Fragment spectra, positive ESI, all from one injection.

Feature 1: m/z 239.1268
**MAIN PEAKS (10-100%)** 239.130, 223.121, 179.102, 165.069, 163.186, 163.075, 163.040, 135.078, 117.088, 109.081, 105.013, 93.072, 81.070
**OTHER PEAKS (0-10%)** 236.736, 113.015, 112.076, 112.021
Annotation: Tentative composition C13H19O4+. A better scan would help confirm this. RT 221 s.

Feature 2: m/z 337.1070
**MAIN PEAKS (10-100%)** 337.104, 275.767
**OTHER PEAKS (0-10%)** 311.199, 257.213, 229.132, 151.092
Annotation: Tentative composition C20H17O5+. A better scan would help confirm this. RT 112 s.

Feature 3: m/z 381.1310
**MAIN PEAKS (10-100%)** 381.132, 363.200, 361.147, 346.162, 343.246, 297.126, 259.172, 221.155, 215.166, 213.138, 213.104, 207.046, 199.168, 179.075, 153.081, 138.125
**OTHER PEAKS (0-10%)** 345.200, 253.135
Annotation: Composition C20H22NaO6+; not identified further. Another ion of the same compound would help confirm this. RT 316 s.

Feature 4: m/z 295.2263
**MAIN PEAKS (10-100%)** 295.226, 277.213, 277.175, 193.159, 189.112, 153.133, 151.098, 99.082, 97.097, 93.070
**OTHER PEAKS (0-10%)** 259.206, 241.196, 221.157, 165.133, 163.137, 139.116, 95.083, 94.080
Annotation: Composition C18H31O3+; not identified further. RT 250 s.

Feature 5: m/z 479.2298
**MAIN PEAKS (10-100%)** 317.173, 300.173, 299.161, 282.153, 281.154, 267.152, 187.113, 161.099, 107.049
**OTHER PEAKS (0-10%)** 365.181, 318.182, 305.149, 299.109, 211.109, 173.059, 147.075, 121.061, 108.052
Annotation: Tentative composition C25H35O9+. A better scan would help confirm this. RT 188 s.
Ranked candidates for C25H34O9 [M+H]+: OCC1OC(OC(CCc2ccc(O)cc2)CC(O)CCc2ccc(O)cc2)C(O)C(O)C1O, p=0.24 | not listed, p=0.76
Peak assignments: 365.181 = C16H29O9+ | 317.173 = C19H25O4+ | 281.154 = C19H21O2+ | 187.113 = C13H15O+ | 173.059 = C11H9O2+ | 107.049 = C7H7O+

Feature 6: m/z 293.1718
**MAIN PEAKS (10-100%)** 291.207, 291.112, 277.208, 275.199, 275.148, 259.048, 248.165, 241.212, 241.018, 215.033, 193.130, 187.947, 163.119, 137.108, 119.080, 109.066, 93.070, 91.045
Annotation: Tentative composition C17H25O4+. A better scan would help confirm this. Some main peaks are unassigned, so the spectrum may be mixed. RT 262 s.

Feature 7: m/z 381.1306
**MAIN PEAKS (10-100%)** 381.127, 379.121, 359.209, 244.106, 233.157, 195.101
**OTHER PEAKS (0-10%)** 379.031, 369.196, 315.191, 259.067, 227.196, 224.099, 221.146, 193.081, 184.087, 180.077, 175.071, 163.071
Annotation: Tentative composition C20H22NaO6+. Another ion of the same compound would help confirm this. RT 322 s.

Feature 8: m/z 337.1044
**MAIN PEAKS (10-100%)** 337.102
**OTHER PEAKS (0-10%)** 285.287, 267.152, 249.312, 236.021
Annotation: Tentative composition C18H18NaO5+. A better scan would help confirm this. RT 128 s.

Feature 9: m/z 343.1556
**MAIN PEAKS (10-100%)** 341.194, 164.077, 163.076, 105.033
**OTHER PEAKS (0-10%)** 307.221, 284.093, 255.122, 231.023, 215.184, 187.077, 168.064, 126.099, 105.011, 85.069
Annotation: [M+H]+ of C20H22O5, probably Di(propylene glycol) dibenzoate, CC(COCC(C)OC(=O)c1ccccc1)OC(=O)c1ccccc1. A better scan would help confirm this. RT 318 s.
Ranked candidates for C20H22O5 [M+H]+: Di(propylene glycol) dibenzoate, CC(COCC(C)OC(=O)c1ccccc1)OC(=O)c1ccccc1, p=0.77 | 2-(2-benzoyloxypropoxy)propyl benzoate, CC(COC(=O)c1ccccc1)OCC(C)OC(=O)c1ccccc1, p=0.03 | not listed, p=0.20
Peak assignments: 163.076 = C10H11O2+ from *CC(C)OC(=O)c1ccccc1 | 105.033 = C7H5O+ benzoyl

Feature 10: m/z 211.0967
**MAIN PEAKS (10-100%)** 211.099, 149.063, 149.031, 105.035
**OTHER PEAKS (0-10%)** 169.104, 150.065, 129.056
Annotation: Composition C11H15O4+; not identified further. A better scan would help confirm this. Some main peaks are unassigned, so the spectrum may be mixed. RT 338 s.

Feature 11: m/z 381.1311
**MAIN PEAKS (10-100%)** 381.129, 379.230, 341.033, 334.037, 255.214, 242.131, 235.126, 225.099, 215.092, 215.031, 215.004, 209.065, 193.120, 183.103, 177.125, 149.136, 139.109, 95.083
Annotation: Composition C20H22NaO6+; not identified further. Another ion of the same compound would help confirm this. RT 333 s.

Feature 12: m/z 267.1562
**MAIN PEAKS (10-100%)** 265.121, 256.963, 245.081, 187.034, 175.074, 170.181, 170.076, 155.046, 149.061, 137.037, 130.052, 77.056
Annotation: Tentative composition C15H23O4+. A better scan would help confirm this. RT 153 s.

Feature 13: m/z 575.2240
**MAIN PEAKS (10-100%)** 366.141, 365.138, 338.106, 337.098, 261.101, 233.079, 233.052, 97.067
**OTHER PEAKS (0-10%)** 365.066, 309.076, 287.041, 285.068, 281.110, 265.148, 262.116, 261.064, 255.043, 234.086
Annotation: Ion C31H36NaO9+, likely [M+Na]+ of C31H36O9; structure open. A better scan would help confirm this. RT 165 s.
Peak assignments: 287.041 = C11H11O9+

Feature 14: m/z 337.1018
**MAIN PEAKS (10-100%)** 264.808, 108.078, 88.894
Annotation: Composition C18H18NaO5+; not identified further. Another ion of the same compound would help confirm this. RT 89 s.

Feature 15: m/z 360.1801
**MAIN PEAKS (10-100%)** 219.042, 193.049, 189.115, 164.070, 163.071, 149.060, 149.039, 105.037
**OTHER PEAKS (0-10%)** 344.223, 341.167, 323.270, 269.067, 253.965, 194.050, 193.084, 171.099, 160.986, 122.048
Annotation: Tentative composition C20H26NO5+. RT 276 s.
Peak assignments: 193.084 = C11H13O3+ | 193.049 = C10H9O4+ | 164.070 = C9H10NO2+ | 149.060 = C9H9O2+

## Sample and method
Species: Homo sapiens
MS platform: maXis
Treatment: decomposition of donor body outdoors
Method: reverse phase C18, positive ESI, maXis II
Material: skin swab
Extract: 80% methanol
Clinical group: deceased
Data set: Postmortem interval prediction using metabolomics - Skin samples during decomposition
